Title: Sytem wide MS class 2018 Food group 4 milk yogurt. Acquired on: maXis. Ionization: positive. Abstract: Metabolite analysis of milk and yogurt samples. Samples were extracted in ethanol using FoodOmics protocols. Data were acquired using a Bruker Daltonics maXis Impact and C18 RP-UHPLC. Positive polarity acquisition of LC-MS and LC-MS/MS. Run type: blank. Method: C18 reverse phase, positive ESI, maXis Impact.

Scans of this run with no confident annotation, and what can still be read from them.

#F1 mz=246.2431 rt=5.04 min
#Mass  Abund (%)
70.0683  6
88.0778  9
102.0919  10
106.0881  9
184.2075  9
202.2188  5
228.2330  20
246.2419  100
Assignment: Mass differences fit H2O to 228.2330. The ion is C14H32NO2+. A better scan would help confirm this.

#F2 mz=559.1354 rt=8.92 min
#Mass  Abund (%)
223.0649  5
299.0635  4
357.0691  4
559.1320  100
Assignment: Reads as siloxane background ion. A better scan would help confirm this.

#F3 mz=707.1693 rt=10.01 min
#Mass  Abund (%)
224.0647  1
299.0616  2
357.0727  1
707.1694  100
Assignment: Reads as siloxane background ion. A better scan would help confirm this.

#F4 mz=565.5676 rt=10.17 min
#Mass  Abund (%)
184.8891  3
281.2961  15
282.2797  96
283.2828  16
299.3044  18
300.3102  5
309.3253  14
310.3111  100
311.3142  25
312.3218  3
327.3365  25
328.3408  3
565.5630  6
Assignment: [M+H]+ of C36H72N2O2; a weak lead is N-[2-(hexadecanoylamino)ethyl]octadecanamide, CCCCCCCCCCCCCCCCCC(=O)NCCNC(=O)CCCCCCCCCCCCCCC or something close to it. Likely class: Fatty Acyls.
Structure candidates for C36H72N2O2 [M+H]+, most likely first: N-[2-(hexadecanoylamino)ethyl]octadecanamide, CCCCCCCCCCCCCCCCCC(=O)NCCNC(=O)CCCCCCCCCCCCCCC 0.43; not listed 0.57

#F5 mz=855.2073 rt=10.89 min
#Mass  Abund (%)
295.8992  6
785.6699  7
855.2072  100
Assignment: Reads as siloxane background ion. A better scan would help confirm this.

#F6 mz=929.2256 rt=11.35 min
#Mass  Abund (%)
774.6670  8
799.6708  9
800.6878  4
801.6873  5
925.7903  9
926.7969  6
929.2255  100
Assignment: Reads as siloxane background ion. A better scan would help confirm this.

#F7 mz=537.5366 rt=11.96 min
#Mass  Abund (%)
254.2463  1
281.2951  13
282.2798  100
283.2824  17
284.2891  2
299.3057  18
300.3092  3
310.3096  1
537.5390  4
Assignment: Fragment formulas: 299.3057 C18H39N2O+, 282.2798 C18H36NO+, 281.2951 C18H37N2+. [M+H]+ of C34H68N2O2; a weak lead is N-[2-(hexadecanoylamino)ethyl]hexadecanamide, CCCCCCCCCCCCCCCC(=O)NCCNC(=O)CCCCCCCCCCCCCCC or something close to it. Likely class: Fatty Acyls.
Structure candidates for C34H68N2O2 [M+H]+, most likely first: N-[2-(hexadecanoylamino)ethyl]hexadecanamide, CCCCCCCCCCCCCCCC(=O)NCCNC(=O)CCCCCCCCCCCCCCC 0.68; not listed 0.32

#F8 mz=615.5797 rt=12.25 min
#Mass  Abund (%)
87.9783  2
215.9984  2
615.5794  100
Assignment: Reads as inorganic or metal-containing ion. A better scan would help confirm this.
